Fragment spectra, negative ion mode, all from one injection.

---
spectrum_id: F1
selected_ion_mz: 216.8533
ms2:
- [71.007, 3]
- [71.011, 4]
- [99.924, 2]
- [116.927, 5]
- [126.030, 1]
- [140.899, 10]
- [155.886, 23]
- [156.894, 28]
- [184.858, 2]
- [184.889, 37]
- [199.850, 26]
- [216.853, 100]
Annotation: Likely inorganic or metal-containing ion. Confidence 0.80. The spectrum may be mixed. Elutes at 24.4 min. Collision energy 21.5.

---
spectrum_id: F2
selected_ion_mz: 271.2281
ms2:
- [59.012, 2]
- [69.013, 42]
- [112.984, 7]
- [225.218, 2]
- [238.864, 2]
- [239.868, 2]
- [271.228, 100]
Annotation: Ion formula probably C16H31O3-. Elutes at 24.4 min. Collision energy 21.5.

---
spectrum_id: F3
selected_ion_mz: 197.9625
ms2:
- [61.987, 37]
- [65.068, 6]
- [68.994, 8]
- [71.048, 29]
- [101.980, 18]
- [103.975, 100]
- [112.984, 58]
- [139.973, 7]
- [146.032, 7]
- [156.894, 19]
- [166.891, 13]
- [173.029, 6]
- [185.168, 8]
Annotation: Likely inorganic or metal-containing ion. Confidence 0.80. Elutes at 24.5 min. Collision energy 21.5.

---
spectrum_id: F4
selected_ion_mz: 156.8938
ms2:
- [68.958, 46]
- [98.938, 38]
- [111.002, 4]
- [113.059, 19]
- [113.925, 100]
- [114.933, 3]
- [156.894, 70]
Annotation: Likely inorganic or metal-containing ion. Confidence 0.80. The spectrum may be mixed. Elutes at 24.5 min. Collision energy 21.5.

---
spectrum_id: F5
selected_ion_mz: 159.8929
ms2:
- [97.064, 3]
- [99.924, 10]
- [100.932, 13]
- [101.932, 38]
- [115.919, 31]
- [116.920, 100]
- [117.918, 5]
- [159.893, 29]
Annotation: Likely inorganic or metal-containing ion. Confidence 0.80. The spectrum may be mixed. Elutes at 24.5 min. Collision energy 21.5.

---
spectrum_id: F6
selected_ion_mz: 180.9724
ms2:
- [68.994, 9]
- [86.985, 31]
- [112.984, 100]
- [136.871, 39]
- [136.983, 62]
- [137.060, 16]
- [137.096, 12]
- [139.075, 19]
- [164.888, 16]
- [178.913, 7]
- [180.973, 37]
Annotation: Likely inorganic or metal-containing ion. Confidence 0.80. The spectrum may be mixed. Elutes at 24.5 min. Collision energy 21.5.

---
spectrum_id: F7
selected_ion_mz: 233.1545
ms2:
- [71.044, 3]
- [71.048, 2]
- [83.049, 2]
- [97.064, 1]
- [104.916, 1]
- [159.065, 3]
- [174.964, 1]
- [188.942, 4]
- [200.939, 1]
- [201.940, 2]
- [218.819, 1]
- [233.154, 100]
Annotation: Likely inorganic or metal-containing ion. A better scan would help confirm this. Confidence 0.78. Elutes at 24.5 min. Collision energy 21.5.

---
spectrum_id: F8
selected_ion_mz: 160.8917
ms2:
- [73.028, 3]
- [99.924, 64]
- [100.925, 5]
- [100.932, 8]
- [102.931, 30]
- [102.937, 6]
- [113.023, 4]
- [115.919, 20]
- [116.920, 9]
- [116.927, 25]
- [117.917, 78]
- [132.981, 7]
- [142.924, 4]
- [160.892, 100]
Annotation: Likely inorganic or metal-containing ion. Confidence 0.80. The spectrum may be mixed. Elutes at 24.5 min. Collision energy 21.5.

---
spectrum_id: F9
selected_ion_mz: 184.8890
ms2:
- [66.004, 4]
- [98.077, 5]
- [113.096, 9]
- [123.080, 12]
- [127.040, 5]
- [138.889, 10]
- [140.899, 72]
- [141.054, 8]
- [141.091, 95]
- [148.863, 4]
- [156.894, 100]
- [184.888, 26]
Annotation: Mass differences fit CO to 156.894, CO2 to 140.899. No formula scored well. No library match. The spectrum may be mixed. Elutes at 24.5 min. Collision energy 21.5.

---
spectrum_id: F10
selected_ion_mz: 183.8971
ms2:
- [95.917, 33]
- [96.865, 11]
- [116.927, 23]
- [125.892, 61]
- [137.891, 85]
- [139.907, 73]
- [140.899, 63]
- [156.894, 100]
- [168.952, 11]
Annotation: Likely inorganic or metal-containing ion. Confidence 0.80. Elutes at 24.5 min. Collision energy 21.5.

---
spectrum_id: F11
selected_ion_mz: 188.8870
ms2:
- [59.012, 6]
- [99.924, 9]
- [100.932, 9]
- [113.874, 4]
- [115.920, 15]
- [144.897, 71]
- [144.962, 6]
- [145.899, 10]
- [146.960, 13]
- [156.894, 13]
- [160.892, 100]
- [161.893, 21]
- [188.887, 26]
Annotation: Likely inorganic or metal-containing ion. Confidence 0.80. Elutes at 24.5 min. Collision energy 21.5.

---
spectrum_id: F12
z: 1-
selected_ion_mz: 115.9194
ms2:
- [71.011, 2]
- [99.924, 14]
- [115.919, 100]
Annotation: Likely inorganic or metal-containing ion. Confidence 0.80. Elutes at 24.5 min. Collision energy 21.5.

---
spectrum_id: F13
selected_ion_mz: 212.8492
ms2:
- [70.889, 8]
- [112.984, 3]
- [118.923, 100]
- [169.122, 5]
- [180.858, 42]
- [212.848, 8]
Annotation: Likely inorganic or metal-containing ion. Confidence 0.80. The spectrum may be mixed. Elutes at 24.5 min. Collision energy 21.5.

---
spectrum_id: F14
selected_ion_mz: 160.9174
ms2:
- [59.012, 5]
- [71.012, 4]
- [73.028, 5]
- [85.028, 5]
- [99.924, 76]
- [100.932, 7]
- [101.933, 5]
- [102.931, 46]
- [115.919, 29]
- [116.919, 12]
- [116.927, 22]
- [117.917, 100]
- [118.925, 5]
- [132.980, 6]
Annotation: Likely inorganic or metal-containing ion. Confidence 0.80. The spectrum may be mixed. Elutes at 24.5 min. Collision energy 21.5.

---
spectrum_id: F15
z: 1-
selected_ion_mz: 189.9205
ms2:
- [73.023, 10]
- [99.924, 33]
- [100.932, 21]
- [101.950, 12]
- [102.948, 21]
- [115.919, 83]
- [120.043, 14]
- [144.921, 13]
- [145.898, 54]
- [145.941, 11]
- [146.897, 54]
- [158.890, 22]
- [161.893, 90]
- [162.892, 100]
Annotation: Likely inorganic or metal-containing ion. Confidence 0.80. Elutes at 24.5 min. Collision energy 21.5.

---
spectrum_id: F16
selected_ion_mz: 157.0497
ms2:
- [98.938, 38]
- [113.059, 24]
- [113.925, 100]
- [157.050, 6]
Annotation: Likely inorganic or metal-containing ion. Confidence 0.80. The spectrum may be mixed. Elutes at 24.5 min. Collision energy 21.5.

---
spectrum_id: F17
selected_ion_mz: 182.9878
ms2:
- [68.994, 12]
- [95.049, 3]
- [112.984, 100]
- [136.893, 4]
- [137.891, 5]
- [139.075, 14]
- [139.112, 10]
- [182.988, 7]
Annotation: Likely inorganic or metal-containing ion. Confidence 0.80. Elutes at 24.5 min. Collision energy 21.5.

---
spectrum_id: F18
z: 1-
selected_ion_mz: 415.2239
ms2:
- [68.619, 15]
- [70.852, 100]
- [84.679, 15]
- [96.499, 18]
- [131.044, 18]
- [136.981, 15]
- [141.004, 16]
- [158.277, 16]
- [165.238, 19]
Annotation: Ion formula probably C23H31N2O5-. Another ion of the same compound would help confirm this. Some main peaks are unassigned, so the spectrum may be mixed. Elutes at 24.5 min. Collision energy 21.5.

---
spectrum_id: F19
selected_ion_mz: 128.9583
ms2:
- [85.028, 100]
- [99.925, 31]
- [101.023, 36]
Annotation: Likely inorganic or metal-containing ion. A better scan would help confirm this. Confidence 0.78. The spectrum may be mixed. Elutes at 24.5 min. Collision energy 21.5.

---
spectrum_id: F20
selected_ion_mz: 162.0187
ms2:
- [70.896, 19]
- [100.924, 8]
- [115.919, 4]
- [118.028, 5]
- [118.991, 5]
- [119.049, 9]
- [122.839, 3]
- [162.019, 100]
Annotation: Likely inorganic or metal-containing ion. A better scan would help confirm this. Confidence 0.78. Elutes at 24.6 min. Collision energy 21.5.

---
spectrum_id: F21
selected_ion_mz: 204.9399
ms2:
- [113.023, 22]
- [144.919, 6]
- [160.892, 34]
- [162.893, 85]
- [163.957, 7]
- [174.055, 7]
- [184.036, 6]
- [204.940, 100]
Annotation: Likely inorganic or metal-containing ion. Confidence 0.80. Elutes at 24.6 min. Collision energy 21.5.

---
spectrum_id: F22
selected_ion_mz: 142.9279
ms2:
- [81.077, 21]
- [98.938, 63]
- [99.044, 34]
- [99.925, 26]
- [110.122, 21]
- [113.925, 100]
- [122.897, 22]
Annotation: Likely inorganic or metal-containing ion. Confidence 0.80. The spectrum may be mixed. Elutes at 24.6 min. Collision energy 21.5.

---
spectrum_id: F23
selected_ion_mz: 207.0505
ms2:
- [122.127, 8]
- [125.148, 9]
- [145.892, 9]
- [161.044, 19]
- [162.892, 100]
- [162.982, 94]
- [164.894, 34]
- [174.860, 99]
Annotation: Likely inorganic or metal-containing ion. Confidence 0.80. The spectrum may be mixed. Elutes at 24.6 min. Collision energy 21.5.

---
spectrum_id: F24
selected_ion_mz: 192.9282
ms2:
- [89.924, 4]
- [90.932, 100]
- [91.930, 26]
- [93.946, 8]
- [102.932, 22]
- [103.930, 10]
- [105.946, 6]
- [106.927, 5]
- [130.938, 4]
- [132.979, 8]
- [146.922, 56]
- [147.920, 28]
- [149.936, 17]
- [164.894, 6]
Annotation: Likely inorganic or metal-containing ion. Confidence 0.80. Elutes at 24.6 min. Collision energy 21.5.

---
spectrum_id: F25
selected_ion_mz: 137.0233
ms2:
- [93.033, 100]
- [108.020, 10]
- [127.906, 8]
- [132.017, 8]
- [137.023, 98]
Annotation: Likely inorganic or metal-containing ion. A better scan would help confirm this. Confidence 0.78. Elutes at 24.6 min. Collision energy 21.5.

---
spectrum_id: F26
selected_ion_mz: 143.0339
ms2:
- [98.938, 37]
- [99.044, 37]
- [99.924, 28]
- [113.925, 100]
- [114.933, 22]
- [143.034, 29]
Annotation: Likely inorganic or metal-containing ion. Confidence 0.80. The spectrum may be mixed. Elutes at 24.6 min. Collision energy 21.5.

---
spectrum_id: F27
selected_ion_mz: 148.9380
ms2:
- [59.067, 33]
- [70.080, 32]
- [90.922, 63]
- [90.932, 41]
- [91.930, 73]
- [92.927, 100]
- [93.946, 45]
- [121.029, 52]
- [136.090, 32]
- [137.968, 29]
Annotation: Likely inorganic or metal-containing ion. Confidence 0.80. The spectrum may be mixed. Elutes at 24.6 min. Collision energy 21.5.

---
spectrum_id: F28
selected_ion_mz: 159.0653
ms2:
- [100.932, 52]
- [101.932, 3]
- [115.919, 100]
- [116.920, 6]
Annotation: Likely inorganic or metal-containing ion. Confidence 0.80. The spectrum may be mixed. Elutes at 24.6 min. Collision energy 21.5.

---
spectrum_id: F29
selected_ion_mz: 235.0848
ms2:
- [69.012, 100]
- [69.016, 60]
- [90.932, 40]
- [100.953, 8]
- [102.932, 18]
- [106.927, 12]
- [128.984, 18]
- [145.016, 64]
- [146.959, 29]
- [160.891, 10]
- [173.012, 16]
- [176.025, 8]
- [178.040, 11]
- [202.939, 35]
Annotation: Likely inorganic or metal-containing ion. A better scan would help confirm this. Confidence 0.78. Elutes at 24.6 min. Collision energy 21.5.

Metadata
Organism or sample type: Solanum lycopersicum
Instrument: Thermo Q Exactive Plus Orbitrap
Strain: Moneymaker
Treatment: hypoxia (48 h waterlogging)
Material: roots
Extract: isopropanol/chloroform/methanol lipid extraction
Method: C30 reversed phase, negative mode
Data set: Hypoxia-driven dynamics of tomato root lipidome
